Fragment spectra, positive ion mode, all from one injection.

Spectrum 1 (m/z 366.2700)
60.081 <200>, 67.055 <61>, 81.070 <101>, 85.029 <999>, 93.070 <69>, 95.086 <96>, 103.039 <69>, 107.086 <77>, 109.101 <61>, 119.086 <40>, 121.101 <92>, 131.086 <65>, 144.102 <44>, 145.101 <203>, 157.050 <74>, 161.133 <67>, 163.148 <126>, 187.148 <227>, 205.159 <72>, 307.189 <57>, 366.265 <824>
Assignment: By mass alone: 163.148 C12H19+, 161.133 C12H17+, 145.101 C11H13+, 131.086 C10H11+, 121.101 C9H13+, 109.101 C8H13+, 107.086 C8H11+, 103.039 C4H7O3+, 95.086 C7H11+, 93.070 C7H9+, 85.029 C4H5O2+, 81.070 C6H9+, 67.055 C5H7+, 60.081 C3H10N+. Commonly read as 85.029 (the acylcarnitine marker), though other structures fit. Formula: undetermined. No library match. Elutes at 258 s.

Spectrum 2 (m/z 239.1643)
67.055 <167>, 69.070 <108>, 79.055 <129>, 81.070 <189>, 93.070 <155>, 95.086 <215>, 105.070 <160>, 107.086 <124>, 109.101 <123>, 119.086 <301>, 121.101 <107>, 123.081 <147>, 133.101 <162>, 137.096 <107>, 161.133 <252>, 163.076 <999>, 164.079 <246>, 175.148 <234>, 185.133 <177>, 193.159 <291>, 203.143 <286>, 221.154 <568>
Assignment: Ion formula C14H23O3+; adduct and structure open. Elutes at 214 s.
Peak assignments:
- 67.055 = C5H7+
- 69.070 = C5H9+
- 79.055 = C6H7+
- 81.070 = C6H9+
- 93.070 = C7H9+
- 95.086 = C7H11+
- 105.070 = C8H9+
- 107.086 = C8H11+
- 109.101 = C8H13+
- 119.086 = C9H11+
- 121.101 = C9H13+
- 123.081 = C8H11O+
- 133.101 = C10H13+
- 137.096 = C9H13O+
- 161.133 = C12H17+ loss of C2H6O3
- 175.148 = C13H19+ loss of CH2O2 + H2O
- 185.133 = C14H17+ loss of 3 H2O
- 193.159 = C13H21O+ loss of CH2O2
- 203.143 = C14H19O+ loss of 2 H2O
- 221.154 = C14H21O2+ loss of H2O

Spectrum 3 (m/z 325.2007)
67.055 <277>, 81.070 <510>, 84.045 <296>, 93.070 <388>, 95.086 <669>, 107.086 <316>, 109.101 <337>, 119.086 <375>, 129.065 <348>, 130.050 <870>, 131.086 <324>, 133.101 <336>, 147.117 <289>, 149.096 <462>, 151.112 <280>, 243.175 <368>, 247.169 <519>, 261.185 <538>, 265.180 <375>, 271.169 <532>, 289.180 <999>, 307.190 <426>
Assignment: Neutral losses: H2O to 307.190, 2 H2O to 289.180, 3 H2O to 271.169, CH2O2 + H2O to 261.185. By mass alone: 147.117 C11H15+, 133.101 C10H13+, 131.086 C10H11+, 119.086 C9H11+, 109.101 C8H13+, 107.086 C8H11+, 95.086 C7H11+, 93.070 C7H9+, 84.045 C4H6NO+, 81.070 C6H9+, 67.055 C5H7+. Commonly read as 84.045 (glutamate or glutamine fragment), though other structures fit. Formula: undetermined. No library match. Elutes at 248 s.

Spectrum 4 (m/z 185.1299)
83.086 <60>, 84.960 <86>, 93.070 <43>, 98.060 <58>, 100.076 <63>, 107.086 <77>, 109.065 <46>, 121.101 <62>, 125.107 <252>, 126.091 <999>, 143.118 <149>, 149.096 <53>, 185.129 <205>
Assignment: [M+H]+ of C9H16N2O2; a weak lead is N-[3-(2-oxopyrrolidin-1-yl)propyl]acetamide, CC(=O)NCCCN1CCCC1=O or something close to it. Elutes at 260 s.
Peak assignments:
- 83.086 = C6H11+
- 93.070 = C7H9+ loss of C2H8N2O2
- 98.060 = C5H8NO+ loss of C4H9NO
- 100.076 = C5H10NO+ loss of C4H7NO
- 107.086 = C8H11+ loss of CH6N2O2
- 109.065 = C7H9O+ loss of C2H8N2O
- 125.107 = C7H13N2+ loss of C2H4O2
- 126.091 = C7H12NO+ loss of C2H5NO
- 143.118 = C7H15N2O+ loss of C2H2O
- 185.129 = C9H17N2O2+ precursor
Chance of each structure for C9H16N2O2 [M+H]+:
- N-[3-(2-oxopyrrolidin-1-yl)propyl]acetamide, CC(=O)NCCCN1CCCC1=O, p=0.45
- other, p=0.55

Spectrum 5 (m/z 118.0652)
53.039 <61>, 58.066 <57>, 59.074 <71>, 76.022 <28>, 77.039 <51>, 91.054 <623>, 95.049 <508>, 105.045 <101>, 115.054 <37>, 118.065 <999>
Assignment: Ion formula C8H8N+; adduct and structure open. Elutes at 203 s.

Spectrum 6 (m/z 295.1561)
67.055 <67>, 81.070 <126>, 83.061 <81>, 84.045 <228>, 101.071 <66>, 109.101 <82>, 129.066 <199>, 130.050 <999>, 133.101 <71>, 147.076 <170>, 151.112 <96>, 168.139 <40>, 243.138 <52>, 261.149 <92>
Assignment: Tentative composition C16H23O5+. This scan alone may not settle the call. Some main peaks are unassigned, so the spectrum may be mixed. Elutes at 203 s.

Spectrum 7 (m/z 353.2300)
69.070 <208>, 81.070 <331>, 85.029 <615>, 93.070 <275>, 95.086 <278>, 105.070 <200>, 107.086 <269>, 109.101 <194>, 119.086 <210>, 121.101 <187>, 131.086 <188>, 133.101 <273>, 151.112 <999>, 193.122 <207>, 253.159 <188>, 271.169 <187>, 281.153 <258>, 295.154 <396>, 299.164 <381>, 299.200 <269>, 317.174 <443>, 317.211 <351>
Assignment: Tentative composition C20H33O5+. This scan alone may not settle the call. Elutes at 237 s.
Peak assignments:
- 69.070 = C5H9+
- 81.070 = C6H9+
- 85.029 = C4H5O2+
- 93.070 = C7H9+
- 95.086 = C7H11+
- 105.070 = C8H9+
- 107.086 = C8H11+
- 109.101 = C8H13+
- 119.086 = C9H11+
- 121.101 = C9H13+
- 131.086 = C10H11+
- 133.101 = C10H13+
- 151.112 = C10H15O+
- 193.122 = C12H17O2+
- 253.159 = C18H21O+
- 271.169 = C18H23O2+ loss of C2H10O3
- 295.154 = C16H23O5+ loss of C4H10
- 299.200 = C20H27O2+ loss of 3 H2O
- 317.211 = C20H29O3+ loss of 2 H2O
Chance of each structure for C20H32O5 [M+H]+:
- 15-keto Prostaglandin E1, CCCCCC(=O)C=CC1C(O)CC(=O)C1CCCCCCC(=O)O, p=0.11
- other, p=0.89

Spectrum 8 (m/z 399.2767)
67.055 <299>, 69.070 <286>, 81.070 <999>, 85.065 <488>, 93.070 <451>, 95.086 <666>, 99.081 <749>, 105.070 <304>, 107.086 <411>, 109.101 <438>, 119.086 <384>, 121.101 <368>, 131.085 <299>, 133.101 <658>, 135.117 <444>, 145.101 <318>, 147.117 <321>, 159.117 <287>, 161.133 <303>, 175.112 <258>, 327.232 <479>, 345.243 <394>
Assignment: C22H39O6+; most likely C22H38O6 as [M+H]+. No structure assigned. Elutes at 258 s.
Peak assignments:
- 67.055 = C5H7+
- 69.070 = C5H9+
- 81.070 = C6H9+
- 85.065 = C5H9O+
- 93.070 = C7H9+
- 95.086 = C7H11+
- 99.081 = C6H11O+
- 105.070 = C8H9+
- 107.086 = C8H11+
- 109.101 = C8H13+
- 119.086 = C9H11+
- 121.101 = C9H13+
- 131.085 = C10H11+
- 133.101 = C10H13+
- 135.117 = C10H15+
- 145.101 = C11H13+
- 147.117 = C11H15+
- 159.117 = C12H15+
- 161.133 = C12H17+
- 175.112 = C12H15O+
- 327.232 = C22H31O2+ loss of H8O4
- 345.243 = C22H33O3+ loss of 3 H2O

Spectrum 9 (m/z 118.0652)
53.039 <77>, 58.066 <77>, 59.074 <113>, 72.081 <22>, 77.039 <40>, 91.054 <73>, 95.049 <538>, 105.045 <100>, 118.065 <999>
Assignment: Ion formula C8H8N+; adduct and structure open. Elutes at 246 s.

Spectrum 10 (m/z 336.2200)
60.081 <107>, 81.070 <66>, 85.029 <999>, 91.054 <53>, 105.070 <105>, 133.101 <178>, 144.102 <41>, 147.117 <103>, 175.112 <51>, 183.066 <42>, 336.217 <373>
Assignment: C19H30NO4+; most likely C19H29NO4 as [M+H]+. No structure assigned. Elutes at 216 s.
Peak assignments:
- 60.081 = C3H10N+
- 81.070 = C6H9+
- 85.029 = C4H5O2+
- 91.054 = C7H7+
- 105.070 = C8H9+
- 133.101 = C10H13+
- 144.102 = C7H14NO2+
- 147.117 = C11H15+
- 175.112 = C12H15O+
- 183.066 = C9H11O4+
- 336.217 = C19H30NO4+ precursor

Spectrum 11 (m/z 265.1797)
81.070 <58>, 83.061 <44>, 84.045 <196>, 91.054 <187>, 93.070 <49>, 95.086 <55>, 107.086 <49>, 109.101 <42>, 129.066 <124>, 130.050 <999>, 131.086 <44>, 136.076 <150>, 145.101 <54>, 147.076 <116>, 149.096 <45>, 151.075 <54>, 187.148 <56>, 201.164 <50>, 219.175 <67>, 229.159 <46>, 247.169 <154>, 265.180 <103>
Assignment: Tentative composition C16H25O3+. Some main peaks are unassigned, so the spectrum may be mixed. Elutes at 231 s.

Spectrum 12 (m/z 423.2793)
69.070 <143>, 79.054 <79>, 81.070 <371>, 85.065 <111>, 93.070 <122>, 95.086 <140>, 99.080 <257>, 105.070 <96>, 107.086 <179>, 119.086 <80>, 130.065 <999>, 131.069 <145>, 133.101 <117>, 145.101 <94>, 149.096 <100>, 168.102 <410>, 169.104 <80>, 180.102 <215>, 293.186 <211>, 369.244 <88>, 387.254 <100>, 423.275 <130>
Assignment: By mass alone: 145.101 C11H13+, 133.101 C10H13+, 130.065 C9H8N+, 119.086 C9H11+, 107.086 C8H11+, 105.070 C8H9+, 95.086 C7H11+, 93.070 C7H9+, 81.070 C6H9+, 79.054 C6H7+, 69.070 C5H9+. Commonly read as 130.065 (indole methylene), though other structures fit. Ranked ion formulas (unconfirmed): C22H39N4O2S+, score 0.11. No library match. Elutes at 255 s.

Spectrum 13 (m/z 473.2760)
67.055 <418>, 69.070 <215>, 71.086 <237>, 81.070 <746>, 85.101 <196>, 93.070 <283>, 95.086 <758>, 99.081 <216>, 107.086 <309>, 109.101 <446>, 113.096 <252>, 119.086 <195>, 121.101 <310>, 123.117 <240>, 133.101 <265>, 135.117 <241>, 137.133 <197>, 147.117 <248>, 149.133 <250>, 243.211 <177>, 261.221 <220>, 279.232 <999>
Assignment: Tentative composition C24H41O9+. Elutes at 243 s.
Peak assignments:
- 67.055 = C5H7+
- 69.070 = C5H9+
- 71.086 = C5H11+
- 81.070 = C6H9+
- 85.101 = C6H13+
- 93.070 = C7H9+
- 95.086 = C7H11+
- 99.081 = C6H11O+
- 107.086 = C8H11+
- 109.101 = C8H13+
- 113.096 = C7H13O+
- 119.086 = C9H11+
- 121.101 = C9H13+
- 123.117 = C9H15+
- 133.101 = C10H13+
- 135.117 = C10H15+
- 137.133 = C10H17+
- 147.117 = C11H15+
- 149.133 = C11H17+
- 243.211 = C18H27+
- 261.221 = C18H29O+
- 279.232 = C18H31O2+

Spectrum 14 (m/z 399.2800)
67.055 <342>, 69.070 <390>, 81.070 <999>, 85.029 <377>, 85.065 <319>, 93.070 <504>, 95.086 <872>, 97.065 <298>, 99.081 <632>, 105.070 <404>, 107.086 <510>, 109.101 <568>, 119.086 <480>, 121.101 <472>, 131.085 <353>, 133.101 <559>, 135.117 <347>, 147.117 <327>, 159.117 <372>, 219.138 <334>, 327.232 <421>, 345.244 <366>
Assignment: By mass alone: 159.117 C12H15+, 147.117 C11H15+, 135.117 C10H15+, 133.101 C10H13+, 131.085 C10H11+, 121.101 C9H13+, 119.086 C9H11+, 109.101 C8H13+, 107.086 C8H11+, 105.070 C8H9+, 95.086 C7H11+, 93.070 C7H9+, 85.065 C5H9O+, 85.029 C4H5O2+, 81.070 C6H9+, 69.070 C5H9+, 67.055 C5H7+. Formula: undetermined. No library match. Elutes at 245 s.

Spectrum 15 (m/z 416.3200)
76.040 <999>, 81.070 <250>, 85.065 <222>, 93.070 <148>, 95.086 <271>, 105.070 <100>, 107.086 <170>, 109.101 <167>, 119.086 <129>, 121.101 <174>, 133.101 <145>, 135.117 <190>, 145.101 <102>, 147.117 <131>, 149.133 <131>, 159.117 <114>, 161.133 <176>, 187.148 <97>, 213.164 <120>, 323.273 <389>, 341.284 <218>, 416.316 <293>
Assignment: By mass alone: 161.133 C12H17+, 159.117 C12H15+, 149.133 C11H17+, 147.117 C11H15+, 145.101 C11H13+, 135.117 C10H15+, 133.101 C10H13+, 121.101 C9H13+, 119.086 C9H11+, 109.101 C8H13+, 107.086 C8H11+, 105.070 C8H9+, 95.086 C7H11+, 93.070 C7H9+, 81.070 C6H9+, 76.040 C2H6NO2+. Formula: undetermined. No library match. Elutes at 254 s.

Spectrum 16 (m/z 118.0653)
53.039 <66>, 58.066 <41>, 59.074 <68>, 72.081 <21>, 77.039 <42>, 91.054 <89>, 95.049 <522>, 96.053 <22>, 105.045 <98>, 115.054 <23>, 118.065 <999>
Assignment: Ion formula C8H8N+; adduct and structure open. Elutes at 213 s.

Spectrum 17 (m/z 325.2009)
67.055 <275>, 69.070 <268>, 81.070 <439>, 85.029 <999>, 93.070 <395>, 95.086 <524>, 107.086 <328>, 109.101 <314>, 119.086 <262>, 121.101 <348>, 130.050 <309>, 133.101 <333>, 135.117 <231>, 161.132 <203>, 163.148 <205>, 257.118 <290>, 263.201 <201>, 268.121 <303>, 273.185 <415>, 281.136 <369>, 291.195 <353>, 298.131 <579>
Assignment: Tentative composition C18H29O5+. Elutes at 257 s.
Peak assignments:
- 67.055 = C5H7+
- 69.070 = C5H9+
- 81.070 = C6H9+
- 85.029 = C4H5O2+
- 93.070 = C7H9+
- 95.086 = C7H11+
- 107.086 = C8H11+
- 109.101 = C8H13+
- 119.086 = C9H11+
- 121.101 = C9H13+
- 133.101 = C10H13+
- 135.117 = C10H15+
- 161.132 = C12H17+
- 163.148 = C12H19+
- 263.201 = C17H27O2+ loss of CH2O3

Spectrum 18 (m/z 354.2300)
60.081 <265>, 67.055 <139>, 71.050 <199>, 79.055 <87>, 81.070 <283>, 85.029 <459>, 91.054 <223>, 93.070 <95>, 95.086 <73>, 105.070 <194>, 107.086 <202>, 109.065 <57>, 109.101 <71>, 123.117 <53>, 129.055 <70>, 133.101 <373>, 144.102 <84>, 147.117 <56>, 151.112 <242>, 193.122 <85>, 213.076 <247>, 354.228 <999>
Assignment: C19H32NO5+; most likely C19H31NO5 as [M+H]+. No structure assigned. Class: Fatty Acyls. Elutes at 195 s.
Peak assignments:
- 60.081 = C3H10N+
- 67.055 = C5H7+
- 71.050 = C4H7O+
- 79.055 = C6H7+
- 81.070 = C6H9+
- 85.029 = C4H5O2+
- 91.054 = C7H7+
- 93.070 = C7H9+
- 95.086 = C7H11+
- 105.070 = C8H9+
- 107.086 = C8H11+
- 109.065 = C7H9O+
- 109.101 = C8H13+
- 123.117 = C9H15+
- 129.055 = C6H9O3+
- 133.101 = C10H13+
- 144.102 = C7H14NO2+
- 147.117 = C11H15+
- 151.112 = C10H15O+
- 193.122 = C12H17O2+
- 213.076 = C10H13O5+
- 354.228 = C19H32NO5+ precursor
Chance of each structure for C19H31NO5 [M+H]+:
- CCC=CCC1C(=O)CCC1CC(=O)OC(CC(=O)[O-])C[N+](C)(C)C (in silico), p=0.13
- other, p=0.87

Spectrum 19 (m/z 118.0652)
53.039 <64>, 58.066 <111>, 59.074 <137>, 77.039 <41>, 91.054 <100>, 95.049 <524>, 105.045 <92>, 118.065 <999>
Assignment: Ion formula C8H8N+; adduct and structure open. Elutes at 234 s.

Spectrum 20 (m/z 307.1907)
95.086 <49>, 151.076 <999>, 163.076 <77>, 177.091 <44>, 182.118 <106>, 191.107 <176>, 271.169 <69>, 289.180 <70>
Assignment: [M+H]+ of C18H26O4; best candidate, uncertain: 5'-Carboxy-gamma-chromanol, Cc1c(O)cc2c(c1C)OC(C)(CCCC(C)C(=O)O)CC2. Elutes at 218 s.
Peak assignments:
- 95.086 = C7H11+
- 151.076 = C9H11O2+
- 163.076 = C10H11O2+
- 177.091 = C11H13O2+
- 191.107 = C12H15O2+
- 271.169 = C18H23O2+ loss of 2 H2O
- 289.180 = C18H25O3+ loss of H2O
Chance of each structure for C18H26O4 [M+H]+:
- 5'-Carboxy-gamma-chromanol, Cc1c(O)cc2c(c1C)OC(C)(CCCC(C)C(=O)O)CC2, p=0.62
- other, p=0.38

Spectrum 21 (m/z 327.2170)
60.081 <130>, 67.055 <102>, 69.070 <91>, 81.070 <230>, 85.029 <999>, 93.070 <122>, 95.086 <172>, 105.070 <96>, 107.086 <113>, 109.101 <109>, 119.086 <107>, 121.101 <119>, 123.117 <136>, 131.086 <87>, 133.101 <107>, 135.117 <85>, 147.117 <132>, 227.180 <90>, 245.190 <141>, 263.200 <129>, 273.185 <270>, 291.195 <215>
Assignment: Tentative composition C18H31O5+. This scan alone may not settle the call. Elutes at 224 s.
Peak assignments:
- 67.055 = C5H7+
- 69.070 = C5H9+
- 81.070 = C6H9+
- 85.029 = C4H5O2+
- 93.070 = C7H9+
- 95.086 = C7H11+
- 105.070 = C8H9+
- 107.086 = C8H11+
- 109.101 = C8H13+
- 119.086 = C9H11+
- 121.101 = C9H13+
- 123.117 = C9H15+
- 131.086 = C10H11+
- 133.101 = C10H13+
- 135.117 = C10H15+
- 147.117 = C11H15+
- 227.180 = C17H23+
- 245.190 = C17H25O+ loss of CH6O4
- 263.200 = C17H27O2+ loss of CH2O2 + H2O
- 273.185 = C18H25O2+ loss of 3 H2O
- 291.195 = C18H27O3+ loss of 2 H2O

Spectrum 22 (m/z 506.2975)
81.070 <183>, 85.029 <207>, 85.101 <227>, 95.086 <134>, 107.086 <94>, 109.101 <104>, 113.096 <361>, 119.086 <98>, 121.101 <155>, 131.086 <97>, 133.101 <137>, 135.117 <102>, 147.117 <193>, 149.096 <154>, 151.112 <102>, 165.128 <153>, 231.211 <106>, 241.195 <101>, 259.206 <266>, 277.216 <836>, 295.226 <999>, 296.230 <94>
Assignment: C24H44NO10+; most likely C24H40O10 as [M+NH4]+. No structure assigned. This scan alone may not settle the call. Elutes at 228 s.
Peak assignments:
- 81.070 = C6H9+
- 85.029 = C4H5O2+
- 85.101 = C6H13+
- 95.086 = C7H11+
- 107.086 = C8H11+
- 109.101 = C8H13+
- 113.096 = C7H13O+
- 119.086 = C9H11+
- 121.101 = C9H13+
- 131.086 = C10H11+
- 133.101 = C10H13+
- 135.117 = C10H15+
- 147.117 = C11H15+
- 149.096 = C10H13O+
- 151.112 = C10H15O+
- 165.128 = C11H17O+
- 231.211 = C17H27+
- 241.195 = C18H25+
- 259.206 = C18H27O+
- 277.216 = C18H29O2+
- 295.226 = C18H31O3+

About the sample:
Organism: Homo sapiens
Mass spectrometer: Q Exactive
This injection: material: urine; method: C18 positive ESI, Q Exactive; extract: methanol; clinical group: healthy
Title: Amerindians UrbanizationGradient
Keywords: feces, urine, skin, urban
Repository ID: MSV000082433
